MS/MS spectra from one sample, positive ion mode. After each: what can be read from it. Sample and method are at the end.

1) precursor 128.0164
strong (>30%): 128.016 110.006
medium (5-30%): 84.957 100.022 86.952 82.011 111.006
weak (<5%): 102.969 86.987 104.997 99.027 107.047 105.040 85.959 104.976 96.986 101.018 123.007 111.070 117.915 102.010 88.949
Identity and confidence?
C5H6NOS+; most likely C5H5NOS as [M+H]+. No structure assigned. Observed at 0.2 min.

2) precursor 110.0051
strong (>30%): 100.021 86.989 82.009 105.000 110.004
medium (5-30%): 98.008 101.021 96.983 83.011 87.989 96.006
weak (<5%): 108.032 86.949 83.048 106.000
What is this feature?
Tentative composition C5H4NS+. Another ion of the same compound would help confirm this. Much of the strong signal is not assigned to this ion. Observed at 0.2 min.

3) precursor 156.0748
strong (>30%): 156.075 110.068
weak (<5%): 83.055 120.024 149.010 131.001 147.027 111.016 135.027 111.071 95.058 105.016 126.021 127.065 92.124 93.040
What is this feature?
Tentative composition C6H10N3O2+. A better scan would help confirm this. Observed at 0.2 min.

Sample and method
Sample origin: Homo sapiens
Instrument: maXis
Sample metadata: clinical group: healthy; material: skin
Dataset: DrugMetabolism
